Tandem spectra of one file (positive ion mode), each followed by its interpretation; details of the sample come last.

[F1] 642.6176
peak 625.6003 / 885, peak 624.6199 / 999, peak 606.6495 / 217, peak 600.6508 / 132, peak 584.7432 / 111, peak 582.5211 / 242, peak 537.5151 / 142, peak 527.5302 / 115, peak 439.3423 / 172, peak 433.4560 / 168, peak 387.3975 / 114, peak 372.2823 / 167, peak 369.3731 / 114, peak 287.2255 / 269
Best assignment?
Best ion formula, uncertain: C43H80NO2+. RT = 73.3 min

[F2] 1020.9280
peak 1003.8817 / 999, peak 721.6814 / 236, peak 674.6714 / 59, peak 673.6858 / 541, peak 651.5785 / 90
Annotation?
Best ion formula, uncertain: C67H122NO5+. A better scan would help confirm this. RT = 73.4 min

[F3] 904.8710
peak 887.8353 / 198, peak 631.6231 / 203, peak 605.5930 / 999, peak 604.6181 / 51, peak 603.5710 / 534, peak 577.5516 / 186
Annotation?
Best ion formula, uncertain: C58H114NO5+. A better scan would help confirm this. RT = 73.4 min

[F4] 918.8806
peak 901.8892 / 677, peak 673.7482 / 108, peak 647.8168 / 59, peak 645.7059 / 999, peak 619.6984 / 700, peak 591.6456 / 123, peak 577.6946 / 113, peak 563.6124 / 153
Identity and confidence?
Best ion formula, uncertain: C59H116NO5+. A better scan would help confirm this. RT = 73.4 min

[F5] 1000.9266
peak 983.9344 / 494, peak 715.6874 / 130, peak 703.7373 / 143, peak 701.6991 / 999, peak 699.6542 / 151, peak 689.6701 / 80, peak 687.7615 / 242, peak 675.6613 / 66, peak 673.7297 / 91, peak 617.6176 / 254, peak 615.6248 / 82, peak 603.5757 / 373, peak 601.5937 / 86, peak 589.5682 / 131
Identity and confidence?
Best ion formula, uncertain: C64H122NO6+. RT = 73.5 min

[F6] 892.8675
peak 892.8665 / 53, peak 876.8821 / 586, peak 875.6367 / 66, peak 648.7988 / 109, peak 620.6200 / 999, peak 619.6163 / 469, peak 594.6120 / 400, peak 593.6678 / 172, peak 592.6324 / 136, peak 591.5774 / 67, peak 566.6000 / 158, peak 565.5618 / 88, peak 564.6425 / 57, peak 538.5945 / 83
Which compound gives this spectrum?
Best ion formula, uncertain: C57H114NO5+. RT = 73.5 min

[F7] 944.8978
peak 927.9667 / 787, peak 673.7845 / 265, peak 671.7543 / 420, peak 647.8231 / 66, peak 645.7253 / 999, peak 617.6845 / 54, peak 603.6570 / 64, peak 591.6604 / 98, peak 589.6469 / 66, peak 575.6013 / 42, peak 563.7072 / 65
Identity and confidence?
Best ion formula, uncertain: C61H118NO5+. A better scan would help confirm this. RT = 73.5 min

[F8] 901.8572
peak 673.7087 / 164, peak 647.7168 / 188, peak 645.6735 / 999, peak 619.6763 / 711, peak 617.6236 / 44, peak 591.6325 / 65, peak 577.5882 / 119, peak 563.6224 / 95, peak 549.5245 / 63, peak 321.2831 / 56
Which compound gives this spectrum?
Ion formula C59H113O5+; adduct and structure open. A better scan would help confirm this. RT = 73.5 min

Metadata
Source: Homo sapiens
MS platform: LTQ Orbitrap Velos
Treatment: icMERS-CoV infection
Method: lipidomics, positive mode
Material: Calu-3 2B4 cells
Time: 24 hours
Study: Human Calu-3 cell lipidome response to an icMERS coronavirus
